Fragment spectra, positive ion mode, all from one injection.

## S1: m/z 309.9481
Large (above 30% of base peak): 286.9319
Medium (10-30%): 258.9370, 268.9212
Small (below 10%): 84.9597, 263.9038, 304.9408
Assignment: Likely inorganic or metal-containing ion. Retention time: 0.2 min.

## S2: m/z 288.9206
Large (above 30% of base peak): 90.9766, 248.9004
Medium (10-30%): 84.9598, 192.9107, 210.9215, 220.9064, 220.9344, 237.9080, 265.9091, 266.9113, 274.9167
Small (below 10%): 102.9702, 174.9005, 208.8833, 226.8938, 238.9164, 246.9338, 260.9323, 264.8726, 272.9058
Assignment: Likely inorganic or metal-containing ion. Retention time: 0.2 min.

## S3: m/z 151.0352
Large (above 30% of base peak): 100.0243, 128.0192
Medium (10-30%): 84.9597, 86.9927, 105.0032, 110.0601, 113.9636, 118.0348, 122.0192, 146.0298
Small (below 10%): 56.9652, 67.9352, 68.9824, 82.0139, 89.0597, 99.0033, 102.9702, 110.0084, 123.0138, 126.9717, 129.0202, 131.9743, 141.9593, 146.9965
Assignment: Probably not a sample metabolite as such: magnesium adduct ion, MgC5H7N2O2+. This scan alone may not settle the call. Retention time: 0.2 min.

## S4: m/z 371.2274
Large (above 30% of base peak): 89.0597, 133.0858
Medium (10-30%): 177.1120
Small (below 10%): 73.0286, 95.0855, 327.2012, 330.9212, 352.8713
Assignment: [M+H]+ of C16H34O9, probably Octaethylene glycol, OCCOCCOCCOCCOCCOCCOCCOCCO. Likely class: Organooxygen compounds. Retention time: 0.2 min.
Peak assignments: 327.2012 = C14H31O8+ (C2H4O lost); 177.1120 = C8H17O4+ (*CCOCCOCCOCCO); 95.0855 = C7H11+; 89.0597 = C4H9O2+ (*CCOCCO); 73.0286 = C3H5O2+
Structure candidates for C16H34O9 [M+H]+, most likely first: Octaethylene glycol, OCCOCCOCCOCCOCCOCCOCCOCCO, p=90%; none of these, p=10%

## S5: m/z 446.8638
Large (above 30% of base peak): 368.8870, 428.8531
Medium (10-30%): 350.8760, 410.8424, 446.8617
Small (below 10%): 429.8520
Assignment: Likely inorganic or metal-containing ion. Retention time: 0.2 min.

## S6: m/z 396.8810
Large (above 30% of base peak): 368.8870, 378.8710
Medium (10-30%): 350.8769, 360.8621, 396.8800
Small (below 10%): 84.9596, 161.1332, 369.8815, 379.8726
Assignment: Likely inorganic or metal-containing ion. Retention time: 0.2 min.

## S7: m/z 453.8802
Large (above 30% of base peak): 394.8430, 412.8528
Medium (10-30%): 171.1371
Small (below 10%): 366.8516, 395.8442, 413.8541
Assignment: Likely inorganic or metal-containing ion. Retention time: 0.2 min.

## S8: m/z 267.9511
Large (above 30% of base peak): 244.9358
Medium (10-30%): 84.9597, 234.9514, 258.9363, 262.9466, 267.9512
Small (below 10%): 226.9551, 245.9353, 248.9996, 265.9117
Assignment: Likely inorganic or metal-containing ion. Retention time: 0.2 min.

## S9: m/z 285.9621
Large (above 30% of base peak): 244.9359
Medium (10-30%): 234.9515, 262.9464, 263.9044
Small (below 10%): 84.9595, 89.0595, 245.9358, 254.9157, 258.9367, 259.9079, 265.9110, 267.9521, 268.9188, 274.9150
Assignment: Likely inorganic or metal-containing ion. Retention time: 0.2 min.

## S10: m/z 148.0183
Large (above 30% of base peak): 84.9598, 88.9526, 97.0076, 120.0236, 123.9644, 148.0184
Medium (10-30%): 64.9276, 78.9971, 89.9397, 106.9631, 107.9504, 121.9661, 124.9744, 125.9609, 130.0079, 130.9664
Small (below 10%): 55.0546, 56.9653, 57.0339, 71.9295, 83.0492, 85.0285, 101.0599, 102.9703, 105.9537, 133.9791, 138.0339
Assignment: Mass differences fit H2O to 130.0079, CO to 120.0236. Small ions: 85.0285 C4H5O2+, 83.0492 C5H7O+, 57.0339 C3H5O+. Retention time: 0.2 min.

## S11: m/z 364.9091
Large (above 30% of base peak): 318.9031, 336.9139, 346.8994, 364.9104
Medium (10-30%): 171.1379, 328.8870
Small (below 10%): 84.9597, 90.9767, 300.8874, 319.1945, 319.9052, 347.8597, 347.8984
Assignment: Likely inorganic or metal-containing ion. Retention time: 0.2 min.

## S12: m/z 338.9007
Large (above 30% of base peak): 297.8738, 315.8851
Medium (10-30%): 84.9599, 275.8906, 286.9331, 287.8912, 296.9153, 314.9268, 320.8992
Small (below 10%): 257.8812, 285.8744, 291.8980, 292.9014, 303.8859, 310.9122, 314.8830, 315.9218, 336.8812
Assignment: Likely inorganic or metal-containing ion. Retention time: 0.2 min.

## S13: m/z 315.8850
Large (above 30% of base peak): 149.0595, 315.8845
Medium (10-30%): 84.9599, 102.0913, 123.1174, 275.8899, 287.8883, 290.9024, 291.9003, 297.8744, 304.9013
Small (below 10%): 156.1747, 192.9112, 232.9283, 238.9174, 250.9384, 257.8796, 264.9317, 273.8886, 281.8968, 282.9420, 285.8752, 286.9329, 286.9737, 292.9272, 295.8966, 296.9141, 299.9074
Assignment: Likely inorganic or metal-containing ion. Retention time: 0.2 min.

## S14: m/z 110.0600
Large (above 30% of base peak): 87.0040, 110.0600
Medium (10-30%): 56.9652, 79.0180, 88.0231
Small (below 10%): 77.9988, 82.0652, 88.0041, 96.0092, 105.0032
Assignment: Best ion formula, uncertain: C6H8NO+. This scan alone may not settle the call. Much of the strong signal is not assigned to this ion. Retention time: 0.2 min.

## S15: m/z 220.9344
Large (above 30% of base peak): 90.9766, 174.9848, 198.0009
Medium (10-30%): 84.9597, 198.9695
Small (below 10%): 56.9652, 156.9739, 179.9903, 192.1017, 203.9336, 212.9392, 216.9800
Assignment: Likely inorganic or metal-containing ion. Retention time: 0.2 min.

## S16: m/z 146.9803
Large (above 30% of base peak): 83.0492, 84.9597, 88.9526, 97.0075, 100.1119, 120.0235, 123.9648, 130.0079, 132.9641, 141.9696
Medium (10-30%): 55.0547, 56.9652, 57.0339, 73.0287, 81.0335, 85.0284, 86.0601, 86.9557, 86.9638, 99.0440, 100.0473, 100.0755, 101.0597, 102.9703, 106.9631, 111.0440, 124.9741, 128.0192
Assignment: Likely inorganic or metal-containing ion. This scan alone may not settle the call. Retention time: 0.2 min.

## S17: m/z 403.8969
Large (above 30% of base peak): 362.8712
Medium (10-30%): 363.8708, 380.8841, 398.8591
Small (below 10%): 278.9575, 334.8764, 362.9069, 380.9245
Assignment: Likely inorganic or metal-containing ion. This scan alone may not settle the call. Retention time: 0.2 min.

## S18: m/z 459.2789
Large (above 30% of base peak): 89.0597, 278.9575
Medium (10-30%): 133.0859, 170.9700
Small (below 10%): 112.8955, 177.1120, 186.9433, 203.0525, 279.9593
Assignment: Composition C20H43O11+; not identified further. Much of the strong signal is not assigned to this ion. Retention time: 0.2 min.

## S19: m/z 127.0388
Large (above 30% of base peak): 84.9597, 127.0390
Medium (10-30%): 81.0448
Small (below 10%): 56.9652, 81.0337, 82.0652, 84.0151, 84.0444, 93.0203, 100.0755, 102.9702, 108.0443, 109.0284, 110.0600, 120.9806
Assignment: Best ion formula, uncertain: C6H7O3+. Retention time: 0.2 min.

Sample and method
Organism or sample type: Homo sapiens
Mass spectrometer: Q Exactive
Study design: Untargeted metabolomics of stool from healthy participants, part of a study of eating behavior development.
Material: stool
Extract: ethanol-water (9:1)
Clinical group: healthy
Method: C18 RP-UHPLC, Q Exactive, positive mode
Dataset: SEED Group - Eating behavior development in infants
